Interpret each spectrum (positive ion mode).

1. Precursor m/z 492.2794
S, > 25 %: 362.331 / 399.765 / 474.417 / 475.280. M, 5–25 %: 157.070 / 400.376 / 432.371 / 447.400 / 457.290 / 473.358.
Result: Best ion formula, uncertain: C23H42NO10+. This scan alone may not settle the call. Much of the strong signal is not assigned to this ion. It comes off at 4.9 min.

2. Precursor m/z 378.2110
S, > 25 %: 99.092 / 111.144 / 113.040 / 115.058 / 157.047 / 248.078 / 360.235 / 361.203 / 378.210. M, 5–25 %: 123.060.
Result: Best ion formula, uncertain: C17H32NO8+. This scan alone may not settle the call. It comes off at 5.1 min.

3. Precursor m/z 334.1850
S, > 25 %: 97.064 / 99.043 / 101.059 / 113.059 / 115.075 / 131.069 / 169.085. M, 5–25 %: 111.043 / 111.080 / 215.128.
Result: Ion C15H28NO7+, likely [M+NH4]+ of C15H24O7; structure open. This scan alone may not settle the call. Estimated probability 0.75. It comes off at 5.2 min.
Assigned peaks: 97.064 = C6H9O+ | 99.043 = C5H7O2+ | 101.059 = C5H9O2+ | 111.043 = C6H7O2+ | 111.080 = C7H11O+ | 113.059 = C6H9O2+ | 115.075 = C6H11O2+ | 131.069 = C6H11O3+ | 169.085 = C9H13O3+ | 215.128 = C11H19O4+

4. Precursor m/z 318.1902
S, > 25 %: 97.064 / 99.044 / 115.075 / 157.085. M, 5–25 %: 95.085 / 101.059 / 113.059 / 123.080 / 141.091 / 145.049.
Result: Ion C15H28NO6+, likely [M+NH4]+ of C15H24O6; structure open. Estimated probability 0.88. It comes off at 4.8 min.
Assigned peaks: 95.085 = C7H11+ | 97.064 = C6H9O+ | 99.044 = C5H7O2+ | 101.059 = C5H9O2+ | 113.059 = C6H9O2+ | 115.075 = C6H11O2+ | 123.080 = C8H11O+ | 141.091 = C8H13O2+ | 145.049 = C6H9O4+ | 157.085 = C8H13O3+
Ranked candidates for C15H24O6 [M+NH4]+: 0.11 CC=COC1C(C2COC(C)(C)O2)OC2OC(C)(C)OC21 | 0.89 something else

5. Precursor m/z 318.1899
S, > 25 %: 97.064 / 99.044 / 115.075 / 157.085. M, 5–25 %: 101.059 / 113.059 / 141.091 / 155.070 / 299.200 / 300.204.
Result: Ion C15H28NO6+, likely [M+NH4]+ of C15H24O6; structure open. Estimated probability 0.86. It comes off at 5.0 min.
Assigned peaks: 97.064 = C6H9O+ | 99.044 = C5H7O2+ | 101.059 = C5H9O2+ | 113.059 = C6H9O2+ | 115.075 = C6H11O2+ | 141.091 = C8H13O2+ | 155.070 = C8H11O3+ | 157.085 = C8H13O3+
Ranked candidates for C15H24O6 [M+NH4]+: 0.11 CC=COC1C(C2COC(C)(C)O2)OC2OC(C)(C)OC21 | 0.89 something else

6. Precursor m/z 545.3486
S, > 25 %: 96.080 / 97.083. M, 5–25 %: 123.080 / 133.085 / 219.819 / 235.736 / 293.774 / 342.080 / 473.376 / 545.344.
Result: Fragments with one fitting formula: 133.085 C6H13O3+, 123.080 C8H11O+, 96.080 C6H10N+. No formula scored well. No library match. It comes off at 5.0 min.

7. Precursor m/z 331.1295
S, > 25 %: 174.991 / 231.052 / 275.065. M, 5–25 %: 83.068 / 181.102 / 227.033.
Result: Best ion formula, uncertain: C18H15N6O+. May be an in-source fragment. It comes off at 4.7 min.

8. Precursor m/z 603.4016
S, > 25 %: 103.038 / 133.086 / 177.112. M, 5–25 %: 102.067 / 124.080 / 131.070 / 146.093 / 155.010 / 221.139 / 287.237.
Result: Fragments with one fitting formula: 133.086 C6H13O3+, 131.070 C6H11O3+, 103.038 C4H7O3+. No formula scored well. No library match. It comes off at 5.0 min.

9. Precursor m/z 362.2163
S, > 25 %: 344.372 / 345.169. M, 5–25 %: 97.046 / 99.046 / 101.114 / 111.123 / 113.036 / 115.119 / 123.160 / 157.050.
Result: The ion is C17H32NO7+. This scan alone may not settle the call. Much of the strong signal is not assigned to this ion. It comes off at 4.9 min.

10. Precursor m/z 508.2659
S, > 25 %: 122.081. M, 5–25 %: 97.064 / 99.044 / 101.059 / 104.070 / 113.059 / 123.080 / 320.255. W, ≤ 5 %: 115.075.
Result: Fragments with one fitting formula: 123.080 C8H11O+, 122.081 C4H12NO3+, 113.059 C6H9O2+, 104.070 C4H10NO2+, 101.059 C5H9O2+, 99.044 C5H7O2+, 97.064 C6H9O+. Tentative formulas, best first: C23H43NO9P+ (score 0.22, explains 84%). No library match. It comes off at 4.7 min.

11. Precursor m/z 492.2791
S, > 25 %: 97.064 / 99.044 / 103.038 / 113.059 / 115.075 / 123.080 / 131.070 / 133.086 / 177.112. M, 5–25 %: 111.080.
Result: The ion is C23H42NO10+. This scan alone may not settle the call. Estimated probability 0.90. It comes off at 5.1 min.
Assigned peaks: 97.064 = C6H9O+ | 99.044 = C5H7O2+ | 103.038 = C4H7O3+ | 111.080 = C7H11O+ | 113.059 = C6H9O2+ | 115.075 = C6H11O2+ | 123.080 = C8H11O+ | 131.070 = C6H11O3+ | 133.086 = C6H13O3+ | 177.112 = C8H17O4+

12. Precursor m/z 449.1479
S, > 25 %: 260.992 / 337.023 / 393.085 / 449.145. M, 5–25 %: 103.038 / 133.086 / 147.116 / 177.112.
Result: Neutral losses: C4H8 to 393.085. Fragments with one fitting formula: 147.116 C11H15+, 133.086 C6H13O3+, 103.038 C4H7O3+. Tentative formulas, best first: C20H25N4O6S+ (score 0.08, explains 76%). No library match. It comes off at 5.2 min.

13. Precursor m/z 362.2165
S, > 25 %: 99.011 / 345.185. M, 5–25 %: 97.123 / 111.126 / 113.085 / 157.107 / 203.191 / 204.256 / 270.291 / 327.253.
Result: The ion is C17H32NO7+. This scan alone may not settle the call. It comes off at 5.3 min.

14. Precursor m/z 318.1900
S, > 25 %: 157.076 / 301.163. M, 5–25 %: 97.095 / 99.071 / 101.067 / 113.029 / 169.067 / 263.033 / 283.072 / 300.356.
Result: Best ion formula, uncertain: C15H28NO6+. It comes off at 5.2 min.

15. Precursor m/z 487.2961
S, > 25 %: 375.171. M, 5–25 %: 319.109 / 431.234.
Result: [M+H]+ of C29H43O4P; best candidate, uncertain: CC(C)(C)c1cc2c(c(C(C)(C)C)c1)OP(=O)(O)Oc1c(cc(C(C)(C)C)cc1C(C)(C)C)C2. Class: Organic phosphoric acids and derivatives. Estimated probability 0.54. It comes off at 4.9 min.
Assigned peaks: 319.109 = C17H20O4P+ | 375.171 = C21H28O4P+ | 431.234 = C25H36O4P+
Ranked candidates for C29H43O4P [M+H]+: 0.54 CC(C)(C)c1cc2c(c(C(C)(C)C)c1)OP(=O)(O)Oc1c(cc(C(C)(C)C)cc1C(C)(C)C)C2 | 0.04 CC(C)(C)c1ccc2c(C(C)(C)C)c1Cc1c(C(C)(C)C)ccc(c1C(C)(C)C)OP(=O)(O)O2 | 0.04 COP1(=O)Oc2c(cc(C(C)(C)C)cc2C(C)(C)C)-c2cc(C(C)(C)C)cc(C(C)(C)C)c2O1 | 0.04 CC(C)(C)c1cc2c(c(C(C)(C)C)c1)Cc1c(cc(C(C)(C)C)cc1C(C)(C)C)OP(=O)(O)O2 | 0.34 something else

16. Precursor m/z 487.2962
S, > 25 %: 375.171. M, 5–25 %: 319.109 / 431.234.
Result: [M+H]+ of C29H43O4P; best candidate, uncertain: CC(C)(C)c1cc2c(c(C(C)(C)C)c1)OP(=O)(O)Oc1c(cc(C(C)(C)C)cc1C(C)(C)C)C2. Class: Organic phosphoric acids and derivatives. Estimated probability 0.53. It comes off at 5.2 min.
Assigned peaks: 319.109 = C17H20O4P+ | 375.171 = C21H28O4P+ | 431.234 = C25H36O4P+
Ranked candidates for C29H43O4P [M+H]+: 0.53 CC(C)(C)c1cc2c(c(C(C)(C)C)c1)OP(=O)(O)Oc1c(cc(C(C)(C)C)cc1C(C)(C)C)C2 | 0.04 CC(C)(C)c1ccc2c(C(C)(C)C)c1Cc1c(C(C)(C)C)ccc(c1C(C)(C)C)OP(=O)(O)O2 | 0.04 COP1(=O)Oc2c(cc(C(C)(C)C)cc2C(C)(C)C)-c2cc(C(C)(C)C)cc(C(C)(C)C)c2O1 | 0.04 CC(C)(C)c1cc2c(c(C(C)(C)C)c1)Cc1c(cc(C(C)(C)C)cc1C(C)(C)C)OP(=O)(O)O2 | 0.35 something else

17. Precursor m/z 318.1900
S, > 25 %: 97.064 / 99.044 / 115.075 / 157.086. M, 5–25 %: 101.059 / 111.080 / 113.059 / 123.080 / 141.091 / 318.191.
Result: Ion C15H28NO6+, likely [M+NH4]+ of C15H24O6; structure open. Estimated probability 0.87. It comes off at 5.4 min.
Assigned peaks: 97.064 = C6H9O+ | 99.044 = C5H7O2+ | 101.059 = C5H9O2+ | 111.080 = C7H11O+ | 113.059 = C6H9O2+ | 115.075 = C6H11O2+ | 123.080 = C8H11O+ | 141.091 = C8H13O2+ | 157.086 = C8H13O3+ | 318.191 = C15H28NO6+ (precursor)
Ranked candidates for C15H24O6 [M+NH4]+: 0.11 CC=COC1C(C2COC(C)(C)O2)OC2OC(C)(C)OC21 | 0.89 something else

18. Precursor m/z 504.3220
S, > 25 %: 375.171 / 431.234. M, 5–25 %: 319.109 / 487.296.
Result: Best ion formula, uncertain: C29H47NO4P+. Estimated probability 0.59. It comes off at 5.3 min.
Assigned peaks: 319.109 = C17H20O4P+ | 375.171 = C21H28O4P+ | 431.234 = C25H36O4P+ | 487.296 = C29H44O4P+
Ranked candidates for C29H43O4P [M+NH4]+: 0.47 CC(C)(C)c1cc2c(c(C(C)(C)C)c1)OP(=O)(O)Oc1c(cc(C(C)(C)C)cc1C(C)(C)C)C2 | 0.53 something else

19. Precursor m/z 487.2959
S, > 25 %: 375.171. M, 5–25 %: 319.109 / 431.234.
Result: [M+H]+ of C29H43O4P; best candidate, uncertain: CC(C)(C)c1cc2c(c(C(C)(C)C)c1)OP(=O)(O)Oc1c(cc(C(C)(C)C)cc1C(C)(C)C)C2. Class: Organic phosphoric acids and derivatives. Estimated probability 0.54. It comes off at 5.1 min.
Assigned peaks: 319.109 = C17H20O4P+ | 375.171 = C21H28O4P+ | 431.234 = C25H36O4P+
Ranked candidates for C29H43O4P [M+H]+: 0.54 CC(C)(C)c1cc2c(c(C(C)(C)C)c1)OP(=O)(O)Oc1c(cc(C(C)(C)C)cc1C(C)(C)C)C2 | 0.04 CC(C)(C)c1ccc2c(C(C)(C)C)c1Cc1c(C(C)(C)C)ccc(c1C(C)(C)C)OP(=O)(O)O2 | 0.04 COP1(=O)Oc2c(cc(C(C)(C)C)cc2C(C)(C)C)-c2cc(C(C)(C)C)cc(C(C)(C)C)c2O1 | 0.04 CC(C)(C)c1cc2c(c(C(C)(C)C)c1)Cc1c(cc(C(C)(C)C)cc1C(C)(C)C)OP(=O)(O)O2 | 0.34 something else

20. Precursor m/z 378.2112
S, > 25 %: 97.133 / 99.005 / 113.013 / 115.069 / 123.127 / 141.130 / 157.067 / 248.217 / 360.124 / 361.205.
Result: Best ion formula, uncertain: C17H32NO8+. This scan alone may not settle the call. Much of the strong signal is not assigned to this ion. It comes off at 4.9 min.

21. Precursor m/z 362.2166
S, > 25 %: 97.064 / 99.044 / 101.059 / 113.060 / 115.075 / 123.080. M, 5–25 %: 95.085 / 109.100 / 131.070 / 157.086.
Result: Ion C17H32NO7+, likely [M+NH4]+ of C17H28O7; structure open. Estimated probability 0.79. It comes off at 5.4 min.
Assigned peaks: 95.085 = C7H11+ | 97.064 = C6H9O+ | 99.044 = C5H7O2+ | 101.059 = C5H9O2+ | 109.100 = C8H13+ | 113.060 = C6H9O2+ | 115.075 = C6H11O2+ | 123.080 = C8H11O+ | 131.070 = C6H11O3+ | 157.086 = C8H13O3+

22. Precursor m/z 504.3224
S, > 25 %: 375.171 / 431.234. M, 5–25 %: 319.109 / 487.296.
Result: Best ion formula, uncertain: C29H47NO4P+. Estimated probability 0.59. It comes off at 5.5 min.
Assigned peaks: 319.109 = C17H20O4P+ | 375.171 = C21H28O4P+ | 431.234 = C25H36O4P+ | 487.296 = C29H44O4P+
Ranked candidates for C29H43O4P [M+NH4]+: 0.47 CC(C)(C)c1cc2c(c(C(C)(C)C)c1)OP(=O)(O)Oc1c(cc(C(C)(C)C)cc1C(C)(C)C)C2 | 0.53 something else

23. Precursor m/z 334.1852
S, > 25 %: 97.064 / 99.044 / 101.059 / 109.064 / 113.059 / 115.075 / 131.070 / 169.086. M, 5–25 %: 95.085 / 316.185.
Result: Ion C15H28NO7+, likely [M+NH4]+ of C15H24O7; structure open. This scan alone may not settle the call. Estimated probability 0.75. It comes off at 5.4 min.
Assigned peaks: 95.085 = C7H11+ | 97.064 = C6H9O+ | 99.044 = C5H7O2+ | 101.059 = C5H9O2+ | 109.064 = C7H9O+ | 113.059 = C6H9O2+ | 115.075 = C6H11O2+ | 131.070 = C6H11O3+ | 169.086 = C9H13O3+

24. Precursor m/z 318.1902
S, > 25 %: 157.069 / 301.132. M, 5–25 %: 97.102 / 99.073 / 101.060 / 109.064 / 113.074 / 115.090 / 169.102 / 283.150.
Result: The ion is C15H28NO6+. This scan alone may not settle the call. Much of the strong signal is not assigned to this ion. It comes off at 4.8 min.

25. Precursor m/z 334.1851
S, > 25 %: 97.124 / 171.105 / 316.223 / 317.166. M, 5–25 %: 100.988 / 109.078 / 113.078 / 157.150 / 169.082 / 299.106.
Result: The ion is C15H28NO7+. This scan alone may not settle the call. Much of the strong signal is not assigned to this ion. It comes off at 5.0 min.

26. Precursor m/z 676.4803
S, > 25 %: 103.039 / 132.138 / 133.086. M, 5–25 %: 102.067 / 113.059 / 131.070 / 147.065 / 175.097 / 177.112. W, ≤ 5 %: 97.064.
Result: Fragments with one fitting formula: 147.065 C6H11O4+, 133.086 C6H13O3+, 132.138 C7H18NO+, 131.070 C6H11O3+, 113.059 C6H9O2+, 103.039 C4H7O3+. Tentative formulas, best first: C36H70NO8S+ (score 0.37, explains 83%). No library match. It comes off at 5.5 min.

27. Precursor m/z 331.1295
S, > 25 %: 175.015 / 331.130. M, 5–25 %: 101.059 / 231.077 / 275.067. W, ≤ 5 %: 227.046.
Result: Best ion formula, uncertain: C15H24O6P+. Estimated probability 0.50. It comes off at 4.8 min.
Assigned peaks: 101.059 = C5H9O2+ | 175.015 = C6H8O4P+ | 227.046 = C10H12O4P+ | 231.077 = C10H16O4P+ | 275.067 = C11H16O6P+ | 331.130 = C15H24O6P+ (precursor)
Ranked candidates for C15H23O6P [M+H]+: 0.15 CCCCOP(=O)(OCC1(CO)COC1)Oc1ccccc1 (in silico) | 0.85 something else

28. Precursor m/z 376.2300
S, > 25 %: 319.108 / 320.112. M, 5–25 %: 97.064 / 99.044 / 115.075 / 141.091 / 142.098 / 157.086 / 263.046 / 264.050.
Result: Best ion formula, uncertain: C18H34NO7+. This scan alone may not settle the call. It comes off at 5.1 min.

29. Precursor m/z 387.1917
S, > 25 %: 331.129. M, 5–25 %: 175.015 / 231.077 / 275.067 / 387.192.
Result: Neutral losses: C4H8 to 331.129. Tentative formulas, best first: C19H32O6P+ (score 0.60, explains 100%); C24H28NaO3+ (score 0.10, explains 100%). If C19H32O6P+: peaks explained: 331.129 C15H24O6P+, 275.067 C11H16O6P+, 231.077 C10H16O4P+, 175.015 C6H8O4P+. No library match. It comes off at 4.8 min.

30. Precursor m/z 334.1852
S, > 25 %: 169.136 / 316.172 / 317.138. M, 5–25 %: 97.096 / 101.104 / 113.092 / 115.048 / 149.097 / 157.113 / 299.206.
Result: The ion is C15H28NO7+. This scan alone may not settle the call. It comes off at 5.4 min.

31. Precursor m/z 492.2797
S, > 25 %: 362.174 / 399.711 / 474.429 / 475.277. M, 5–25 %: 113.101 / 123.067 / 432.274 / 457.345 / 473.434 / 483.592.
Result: The ion is C23H42NO10+. This scan alone may not settle the call. It comes off at 5.3 min.

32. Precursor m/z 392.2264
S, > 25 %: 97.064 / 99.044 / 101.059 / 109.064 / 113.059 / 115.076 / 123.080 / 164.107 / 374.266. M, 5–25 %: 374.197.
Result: Best ion formula, uncertain: C18H34NO8+. Estimated probability 0.80. It comes off at 4.9 min.
Assigned peaks: 97.064 = C6H9O+ | 99.044 = C5H7O2+ | 101.059 = C5H9O2+ | 109.064 = C7H9O+ | 113.059 = C6H9O2+ | 115.076 = C6H11O2+ | 123.080 = C8H11O+ | 164.107 = C10H14NO+

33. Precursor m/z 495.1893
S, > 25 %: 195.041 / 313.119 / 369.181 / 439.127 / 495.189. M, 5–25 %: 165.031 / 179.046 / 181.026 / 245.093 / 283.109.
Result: Neutral losses: C4H8 to 439.127. Tentative formulas, best first: C21H37O9P2+ (score 0.84, explains 100%). Top candidate: [M+H]+ of C21H36O9P2. If C21H37O9P2+: peaks explained: 439.127 C17H29O9P2+, 369.181 C19H30O5P+, 313.119 C15H22O5P+, 283.109 C14H20O4P+, 245.093 C11H18O4P+, 195.041 C6H12O5P+, 181.026 C5H10O5P+, 179.046 C6H12O4P+, 165.031 C5H10O4P+. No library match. It comes off at 4.7 min.

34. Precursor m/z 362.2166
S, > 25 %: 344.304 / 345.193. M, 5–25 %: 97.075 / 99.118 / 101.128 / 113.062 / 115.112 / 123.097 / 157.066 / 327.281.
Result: The ion is C17H32NO7+. This scan alone may not settle the call. It comes off at 5.4 min.

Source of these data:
MS platform: LTQ Velos ETD
Sample metadata: run type: pooled QC; method: LC-MS/MS lipidomics positive mode
Study: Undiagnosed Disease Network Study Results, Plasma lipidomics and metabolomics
